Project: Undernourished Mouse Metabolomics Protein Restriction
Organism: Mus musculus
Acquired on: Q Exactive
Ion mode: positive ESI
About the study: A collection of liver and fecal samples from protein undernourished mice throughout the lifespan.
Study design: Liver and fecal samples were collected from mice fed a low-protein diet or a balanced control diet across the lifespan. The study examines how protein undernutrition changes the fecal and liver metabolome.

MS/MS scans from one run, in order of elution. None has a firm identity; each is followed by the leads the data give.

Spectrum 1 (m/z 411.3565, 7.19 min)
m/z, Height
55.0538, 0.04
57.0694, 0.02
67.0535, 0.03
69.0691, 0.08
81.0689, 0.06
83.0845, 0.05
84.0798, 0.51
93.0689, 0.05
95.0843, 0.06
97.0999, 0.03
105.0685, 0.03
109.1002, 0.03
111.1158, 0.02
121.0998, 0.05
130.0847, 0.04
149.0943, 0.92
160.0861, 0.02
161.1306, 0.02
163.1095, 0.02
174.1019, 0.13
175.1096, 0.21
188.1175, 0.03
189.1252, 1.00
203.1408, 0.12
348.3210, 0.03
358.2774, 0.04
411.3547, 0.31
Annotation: Best ion formula, uncertain: C24H47N2O3+. This scan alone may not settle the call.

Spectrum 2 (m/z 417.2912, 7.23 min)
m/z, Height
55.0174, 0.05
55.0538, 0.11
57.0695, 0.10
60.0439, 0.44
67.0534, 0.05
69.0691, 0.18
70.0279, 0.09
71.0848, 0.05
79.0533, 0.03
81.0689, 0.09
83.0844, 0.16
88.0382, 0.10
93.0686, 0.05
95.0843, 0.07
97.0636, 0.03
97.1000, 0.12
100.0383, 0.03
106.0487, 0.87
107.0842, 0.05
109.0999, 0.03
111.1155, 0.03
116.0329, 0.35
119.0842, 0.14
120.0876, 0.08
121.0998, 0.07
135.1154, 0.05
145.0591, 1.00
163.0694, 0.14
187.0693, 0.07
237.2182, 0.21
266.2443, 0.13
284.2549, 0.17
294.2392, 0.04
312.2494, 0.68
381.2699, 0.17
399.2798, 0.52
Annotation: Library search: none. No formula scored well. Mass differences fit H2O to 399.2798, 2 H2O to 381.2699. Small ions: 71.0848 C5H11+, 70.0279 C3H4NO+, 69.0691 C5H9+, 60.0439 C2H6NO+, 57.0695 C4H9+, 55.0538 C4H7+, 55.0174 C3H3O+.

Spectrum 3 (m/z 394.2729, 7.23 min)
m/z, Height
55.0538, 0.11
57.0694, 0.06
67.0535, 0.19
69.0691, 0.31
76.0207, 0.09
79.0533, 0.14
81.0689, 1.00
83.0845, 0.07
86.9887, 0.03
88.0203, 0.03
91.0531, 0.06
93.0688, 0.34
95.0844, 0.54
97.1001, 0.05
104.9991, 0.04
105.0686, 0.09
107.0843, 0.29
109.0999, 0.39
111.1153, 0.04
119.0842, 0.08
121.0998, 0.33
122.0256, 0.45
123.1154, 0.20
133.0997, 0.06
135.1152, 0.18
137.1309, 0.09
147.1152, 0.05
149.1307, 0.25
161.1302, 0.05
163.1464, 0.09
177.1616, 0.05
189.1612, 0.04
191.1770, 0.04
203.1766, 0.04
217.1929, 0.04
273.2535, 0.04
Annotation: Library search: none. No formula scored well. Small ions: 69.0691 C5H9+, 67.0535 C5H7+, 57.0694 C4H9+, 55.0538 C4H7+.
